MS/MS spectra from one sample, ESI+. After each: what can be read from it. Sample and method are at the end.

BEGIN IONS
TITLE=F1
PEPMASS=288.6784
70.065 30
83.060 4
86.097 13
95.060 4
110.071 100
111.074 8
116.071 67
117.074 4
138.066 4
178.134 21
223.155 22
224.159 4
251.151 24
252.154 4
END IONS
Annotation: By mass alone: 86.097 C5H12N+, 70.065 C4H8N+. Possible markers: 70.065 (proline immonium). tR 4.6 min.

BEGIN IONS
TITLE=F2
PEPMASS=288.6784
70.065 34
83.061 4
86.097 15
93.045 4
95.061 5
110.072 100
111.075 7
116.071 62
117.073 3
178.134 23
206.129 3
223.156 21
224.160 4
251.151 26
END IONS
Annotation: By mass alone: 86.097 C5H12N+, 70.065 C4H8N+. Possible markers: 70.065 (proline immonium). tR 4.6 min.

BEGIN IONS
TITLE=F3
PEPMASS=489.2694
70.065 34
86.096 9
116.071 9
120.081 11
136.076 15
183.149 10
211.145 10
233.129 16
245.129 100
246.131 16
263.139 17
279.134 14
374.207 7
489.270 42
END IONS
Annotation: Tentatively CC(C)CC(N)C(=O)N1CCCC1C(=O)NC(Cc1ccc(O)cc1)C(=O)N1CCCC1C(=O)O or a related isomer (C25H36N4O6, [M+H]+). (p = 0.52). tR 4.7 min.
Assigned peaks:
489.270 = C25H37N4O6+ (precursor)
374.207 = C20H28N3O4+
279.134 = C14H19N2O4+
263.139 = C14H19N2O3+
245.129 = C14H17N2O2+
233.129 = C13H17N2O2+
211.145 = C11H19N2O2+
183.149 = C10H19N2O+
136.076 = C8H10NO+
120.081 = C8H10N+
116.071 = C5H10NO2+
86.096 = C5H12N+
70.065 = C4H8N+
Candidates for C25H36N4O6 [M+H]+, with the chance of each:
CC(C)CC(N)C(=O)N1CCCC1C(=O)NC(Cc1ccc(O)cc1)C(=O)N1CCCC1C(=O)O 0.10
CCC(C)C(N)C(=O)N1CCCC1C(=O)NC(Cc1ccc(O)cc1)C(=O)N1CCCC1C(=O)O (in silico) 0.03
other 0.87

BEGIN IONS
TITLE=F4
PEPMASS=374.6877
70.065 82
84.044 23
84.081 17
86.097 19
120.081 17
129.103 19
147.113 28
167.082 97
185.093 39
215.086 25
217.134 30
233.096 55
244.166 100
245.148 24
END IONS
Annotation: By mass alone: 120.081 C8H10N+, 86.097 C5H12N+, 84.081 C5H10N+, 84.044 C4H6NO+, 70.065 C4H8N+. Possible markers: 120.081 (phenylalanine immonium), 86.097 (leucine or isoleucine immonium), 84.081 (lysine or pipecolate immonium). tR 4.7 min.

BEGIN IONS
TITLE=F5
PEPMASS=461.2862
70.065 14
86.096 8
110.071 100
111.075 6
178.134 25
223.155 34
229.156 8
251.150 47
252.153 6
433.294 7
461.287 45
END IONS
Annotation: By mass alone: 86.096 C5H12N+, 70.065 C4H8N+. tR 4.8 min.

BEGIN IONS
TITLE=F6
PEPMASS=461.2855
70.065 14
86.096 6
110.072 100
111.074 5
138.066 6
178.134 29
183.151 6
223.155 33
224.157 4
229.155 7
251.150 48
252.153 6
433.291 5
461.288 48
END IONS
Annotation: By mass alone: 86.096 C5H12N+, 70.065 C4H8N+. Formula candidates: C22H41N2O8+ (91% of fragment height). tR 4.8 min.

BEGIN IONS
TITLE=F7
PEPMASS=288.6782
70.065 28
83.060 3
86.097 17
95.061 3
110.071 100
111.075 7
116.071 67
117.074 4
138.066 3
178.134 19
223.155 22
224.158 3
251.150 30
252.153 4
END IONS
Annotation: By mass alone: 86.097 C5H12N+, 70.065 C4H8N+. Possible markers: 86.097 (leucine or isoleucine immonium), 70.065 (proline immonium). tR 4.8 min.

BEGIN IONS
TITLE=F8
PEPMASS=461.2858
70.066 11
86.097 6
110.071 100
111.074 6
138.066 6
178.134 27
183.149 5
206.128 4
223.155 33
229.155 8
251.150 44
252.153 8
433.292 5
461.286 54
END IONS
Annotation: By mass alone: 86.097 C5H12N+, 70.066 C4H8N+. tR 4.8 min.

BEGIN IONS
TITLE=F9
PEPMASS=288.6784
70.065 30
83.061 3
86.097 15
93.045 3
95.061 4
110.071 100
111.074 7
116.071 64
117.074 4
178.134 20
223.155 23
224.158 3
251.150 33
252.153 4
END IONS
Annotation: By mass alone: 86.097 C5H12N+, 70.065 C4H8N+. Possible markers: 70.065 (proline immonium). tR 4.8 min.

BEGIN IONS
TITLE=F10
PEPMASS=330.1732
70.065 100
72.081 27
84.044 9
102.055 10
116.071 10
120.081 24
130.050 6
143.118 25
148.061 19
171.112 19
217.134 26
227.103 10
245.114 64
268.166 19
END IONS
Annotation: By mass alone: 130.050 C5H8NO3+, 120.081 C8H10N+, 116.071 C5H10NO2+, 102.055 C4H8NO2+, 84.044 C4H6NO+, 72.081 C4H10N+, 70.065 C4H8N+. Possible markers: 120.081 (phenylalanine immonium), 70.065 (proline immonium). tR 4.8 min.

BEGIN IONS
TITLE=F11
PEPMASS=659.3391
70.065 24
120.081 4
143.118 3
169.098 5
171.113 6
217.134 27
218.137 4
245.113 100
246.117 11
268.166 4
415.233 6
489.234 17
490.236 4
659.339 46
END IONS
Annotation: [M+H]+ of C32H46N6O9; probably CC(NC(=O)C(N)C(C)C)C(=O)N1CCCC1C(=O)NC(Cc1ccccc1)C(=O)N1CCCC1C(=O)NC(CCC(=O)O)C(=O)O or a near isomer. (p = 0.79). tR 4.8 min.
Assigned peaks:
659.339 = C32H47N6O9+ (precursor)
268.166 = C13H22N3O3+
217.134 = C13H17N2O+
171.113 = C8H15N2O2+
169.098 = C8H13N2O2+
70.065 = C4H8N+
Candidates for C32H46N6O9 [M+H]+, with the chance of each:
CC(NC(=O)C(N)C(C)C)C(=O)N1CCCC1C(=O)NC(Cc1ccccc1)C(=O)N1CCCC1C(=O)NC(CCC(=O)O)C(=O)O 0.79
other 0.21

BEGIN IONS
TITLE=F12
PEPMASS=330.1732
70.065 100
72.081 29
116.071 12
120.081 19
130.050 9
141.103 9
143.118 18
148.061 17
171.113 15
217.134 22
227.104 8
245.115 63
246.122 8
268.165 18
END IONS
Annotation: By mass alone: 130.050 C5H8NO3+, 120.081 C8H10N+, 116.071 C5H10NO2+, 72.081 C4H10N+, 70.065 C4H8N+. Possible markers: 120.081 (phenylalanine immonium), 70.065 (proline immonium). tR 4.9 min.

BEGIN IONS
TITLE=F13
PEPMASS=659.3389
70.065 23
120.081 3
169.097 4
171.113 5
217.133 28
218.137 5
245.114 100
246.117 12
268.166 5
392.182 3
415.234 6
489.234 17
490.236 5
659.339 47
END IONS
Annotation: [M+H]+ of C32H46N6O9; probably CC(NC(=O)C(N)C(C)C)C(=O)N1CCCC1C(=O)NC(Cc1ccccc1)C(=O)N1CCCC1C(=O)NC(CCC(=O)O)C(=O)O or a near isomer. Class: Carboxylic acids and derivatives. (p = 0.79). tR 4.9 min.
Assigned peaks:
659.339 = C32H47N6O9+ (precursor)
268.166 = C13H22N3O3+
217.133 = C13H17N2O+
171.113 = C8H15N2O2+
169.097 = C8H13N2O2+
70.065 = C4H8N+
Candidates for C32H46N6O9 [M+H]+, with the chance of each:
CC(NC(=O)C(N)C(C)C)C(=O)N1CCCC1C(=O)NC(Cc1ccccc1)C(=O)N1CCCC1C(=O)NC(CCC(=O)O)C(=O)O 0.79
other 0.21

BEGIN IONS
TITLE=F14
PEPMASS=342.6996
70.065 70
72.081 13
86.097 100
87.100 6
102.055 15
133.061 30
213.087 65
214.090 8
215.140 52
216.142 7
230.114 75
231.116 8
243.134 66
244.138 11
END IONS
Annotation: By mass alone: 102.055 C4H8NO2+, 86.097 C5H12N+, 72.081 C4H10N+, 70.065 C4H8N+. Possible markers: 86.097 (leucine or isoleucine immonium), 70.065 (proline immonium). tR 4.9 min.

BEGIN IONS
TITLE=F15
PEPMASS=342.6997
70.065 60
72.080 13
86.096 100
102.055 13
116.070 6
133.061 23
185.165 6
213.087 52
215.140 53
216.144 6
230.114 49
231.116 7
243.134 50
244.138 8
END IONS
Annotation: By mass alone: 116.070 C5H10NO2+, 102.055 C4H8NO2+, 86.096 C5H12N+, 72.080 C4H10N+, 70.065 C4H8N+. Possible markers: 86.096 (leucine or isoleucine immonium), 70.065 (proline immonium). tR 4.9 min.

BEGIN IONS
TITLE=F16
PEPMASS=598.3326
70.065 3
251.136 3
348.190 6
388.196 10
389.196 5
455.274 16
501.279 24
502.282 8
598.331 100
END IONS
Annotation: Ion C28H45N7NaO6+, likely [M+Na]+ of C28H45N7O6; structure open. A better scan would help confirm this. (p = 0.93). tR 5.0 min.
Assigned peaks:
598.331 = C28H45N7NaO6+ (precursor)
70.065 = C4H8N+
Candidates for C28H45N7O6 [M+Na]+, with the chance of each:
CC(C)CC(NC(=O)C1CCCN1C(=O)C(CC(C)C)NC(=O)C(N)Cc1cnc[nH]1)C(=O)N1CCCC1C(=O)O 0.30
CCC(C)C(NC(=O)C1CCCN1C(=O)C(NC(=O)C(N)Cc1cnc[nH]1)C(C)CC)C(=O)N1CCCC1C(=O)O (in silico) 0.03
other 0.67

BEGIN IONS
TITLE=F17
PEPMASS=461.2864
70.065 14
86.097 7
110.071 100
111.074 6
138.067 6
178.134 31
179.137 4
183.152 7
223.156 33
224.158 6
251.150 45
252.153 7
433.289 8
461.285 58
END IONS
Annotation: By mass alone: 86.097 C5H12N+, 70.065 C4H8N+. Formula candidates: C22H41N2O8+ (87% of fragment height). tR 5.0 min.

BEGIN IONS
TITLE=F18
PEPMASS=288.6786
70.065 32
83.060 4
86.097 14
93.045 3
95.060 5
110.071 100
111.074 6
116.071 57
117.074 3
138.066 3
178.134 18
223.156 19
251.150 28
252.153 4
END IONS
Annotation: By mass alone: 86.097 C5H12N+, 70.065 C4H8N+. Possible markers: 70.065 (proline immonium). tR 5.1 min.

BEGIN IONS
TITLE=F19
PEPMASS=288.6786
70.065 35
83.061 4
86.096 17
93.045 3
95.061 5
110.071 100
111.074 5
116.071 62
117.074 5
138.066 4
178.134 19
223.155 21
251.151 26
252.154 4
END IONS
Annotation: By mass alone: 86.096 C5H12N+, 70.065 C4H8N+. Possible markers: 86.096 (leucine or isoleucine immonium), 70.065 (proline immonium). tR 5.1 min.

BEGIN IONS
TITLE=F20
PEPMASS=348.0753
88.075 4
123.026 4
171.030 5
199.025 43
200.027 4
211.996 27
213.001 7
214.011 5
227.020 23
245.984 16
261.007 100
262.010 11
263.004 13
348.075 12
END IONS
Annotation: Best ion formula, uncertain: C14H22NO3S3+. (p = 0.87). tR 5.1 min.
Assigned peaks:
348.075 = C14H22NO3S3+ (precursor)
263.004 = C13H11S3+ (CH11NO3 lost)
261.007 = C10H13O2S3+ (C4H9NO lost)
227.020 = C10H11O2S2+
199.025 = C9H11OS2+
171.030 = C8H11S2+
123.026 = C7H7S+

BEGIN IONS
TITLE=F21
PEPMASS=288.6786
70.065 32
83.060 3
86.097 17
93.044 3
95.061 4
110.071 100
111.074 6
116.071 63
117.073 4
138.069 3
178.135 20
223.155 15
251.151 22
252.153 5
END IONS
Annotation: By mass alone: 86.097 C5H12N+, 70.065 C4H8N+. Possible markers: 86.097 (leucine or isoleucine immonium), 70.065 (proline immonium). tR 5.1 min.

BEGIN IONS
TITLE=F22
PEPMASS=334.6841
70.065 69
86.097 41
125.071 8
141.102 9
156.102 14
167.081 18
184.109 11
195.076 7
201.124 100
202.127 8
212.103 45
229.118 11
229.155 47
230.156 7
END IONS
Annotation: By mass alone: 86.097 C5H12N+, 70.065 C4H8N+. Possible markers: 86.097 (leucine or isoleucine immonium), 70.065 (proline immonium). tR 5.1 min.

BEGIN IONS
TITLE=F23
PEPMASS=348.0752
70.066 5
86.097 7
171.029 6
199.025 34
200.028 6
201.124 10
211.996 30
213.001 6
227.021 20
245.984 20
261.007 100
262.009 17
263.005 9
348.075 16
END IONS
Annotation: Best ion formula, uncertain: C14H22NO3S3+. (p = 0.87). tR 5.1 min.
Assigned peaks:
348.075 = C14H22NO3S3+ (precursor)
261.007 = C10H13O2S3+ (C4H9NO lost)
227.021 = C10H11O2S2+
199.025 = C9H11OS2+
171.029 = C8H11S2+
86.097 = C5H12N+
70.066 = C4H8N+

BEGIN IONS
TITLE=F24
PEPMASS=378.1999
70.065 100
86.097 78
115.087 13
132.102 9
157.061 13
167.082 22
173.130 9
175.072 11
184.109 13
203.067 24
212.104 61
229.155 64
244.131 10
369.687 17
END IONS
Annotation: By mass alone: 115.087 C5H11N2O+, 86.097 C5H12N+, 70.065 C4H8N+. Possible markers: 86.097 (leucine or isoleucine immonium), 70.065 (proline immonium). tR 5.1 min.

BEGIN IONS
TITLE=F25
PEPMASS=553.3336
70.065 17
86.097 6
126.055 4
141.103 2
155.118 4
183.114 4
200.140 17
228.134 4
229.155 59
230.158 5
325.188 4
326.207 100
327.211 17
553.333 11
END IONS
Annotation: Tentatively CCC(C)C(NC(=O)C(N)CC(N)=O)C(=O)N1CCCC1C(=O)N1CCCC1C(=O)NC(CC(C)C)C(=O)O or a related isomer (C26H44N6O7, [M+H]+). Class: Polypeptides. (p = 0.53). tR 5.1 min.
Assigned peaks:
553.333 = C26H45N6O7+ (precursor)
326.207 = C16H28N3O4+
325.188 = C15H25N4O4+
229.155 = C11H21N2O3+
228.134 = C10H18N3O3+
200.140 = C9H18N3O2+
183.114 = C9H15N2O2+
126.055 = C6H8NO2+
86.097 = C5H12N+
70.065 = C4H8N+
Candidates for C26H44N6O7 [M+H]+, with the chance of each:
CCC(C)C(NC(=O)C(N)CC(N)=O)C(=O)N1CCCC1C(=O)N1CCCC1C(=O)NC(CC(C)C)C(=O)O 0.30
CCC(C)C(NC(=O)C1CCCN1C(=O)C1CCCN1C(=O)C(NC(=O)C(N)CC(N)=O)C(C)CC)C(=O)O (in silico) 0.10
other 0.60

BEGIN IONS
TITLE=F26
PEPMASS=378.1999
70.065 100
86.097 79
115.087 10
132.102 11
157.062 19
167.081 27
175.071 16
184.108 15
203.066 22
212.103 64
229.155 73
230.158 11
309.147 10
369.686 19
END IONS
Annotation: By mass alone: 115.087 C5H11N2O+, 86.097 C5H12N+, 70.065 C4H8N+. Possible markers: 86.097 (leucine or isoleucine immonium), 70.065 (proline immonium). tR 5.1 min.

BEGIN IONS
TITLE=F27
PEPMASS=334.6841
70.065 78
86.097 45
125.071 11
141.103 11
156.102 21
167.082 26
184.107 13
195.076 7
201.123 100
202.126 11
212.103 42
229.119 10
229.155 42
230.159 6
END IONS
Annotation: By mass alone: 86.097 C5H12N+, 70.065 C4H8N+. Possible markers: 86.097 (leucine or isoleucine immonium), 70.065 (proline immonium). tR 5.1 min.

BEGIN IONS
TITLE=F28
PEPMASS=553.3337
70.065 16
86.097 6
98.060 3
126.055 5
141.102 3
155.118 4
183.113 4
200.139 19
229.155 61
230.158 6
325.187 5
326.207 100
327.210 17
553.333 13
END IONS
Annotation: Tentatively CCC(C)C(NC(=O)C(N)CC(N)=O)C(=O)N1CCCC1C(=O)N1CCCC1C(=O)NC(CC(C)C)C(=O)O or a related isomer (C26H44N6O7, [M+H]+). (p = 0.53). tR 5.2 min.
Assigned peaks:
553.333 = C26H45N6O7+ (precursor)
326.207 = C16H28N3O4+
325.187 = C15H25N4O4+
229.155 = C11H21N2O3+
200.139 = C9H18N3O2+
183.113 = C9H15N2O2+
126.055 = C6H8NO2+
86.097 = C5H12N+
70.065 = C4H8N+
Candidates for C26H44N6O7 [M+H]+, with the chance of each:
CCC(C)C(NC(=O)C(N)CC(N)=O)C(=O)N1CCCC1C(=O)N1CCCC1C(=O)NC(CC(C)C)C(=O)O 0.30
CCC(C)C(NC(=O)C1CCCN1C(=O)C1CCCN1C(=O)C(NC(=O)C(N)CC(N)=O)C(C)CC)C(=O)O (in silico) 0.10
other 0.60

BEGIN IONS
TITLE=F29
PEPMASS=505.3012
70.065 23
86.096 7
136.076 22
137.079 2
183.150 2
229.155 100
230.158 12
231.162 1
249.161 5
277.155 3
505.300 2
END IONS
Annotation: Tentatively CCC(C)C(NC(=O)C1CCCN1C(=O)C(NC(=O)C(N)Cc1ccc(O)cc1)C(C)CC)C(=O)O or a related isomer (C26H40N4O6, [M+H]+). (p = 0.53). tR 5.3 min.
Assigned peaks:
505.300 = C26H41N4O6+ (precursor)
249.161 = C14H21N2O2+
229.155 = C11H21N2O3+
136.076 = C8H10NO+
86.096 = C5H12N+
70.065 = C4H8N+

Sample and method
Species: Burkholderia
Acquired on: impact
Preparation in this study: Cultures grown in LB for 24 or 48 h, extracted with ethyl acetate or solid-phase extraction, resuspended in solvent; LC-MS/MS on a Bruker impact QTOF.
This injection: strain: Burkholderia cenocepacia J2315; extract: solid-phase extraction; time: 24 h; medium: LB
Title: Burkholderia trimethoprim LB
Tags: Burkholderia, Trimethoprim
MassIVE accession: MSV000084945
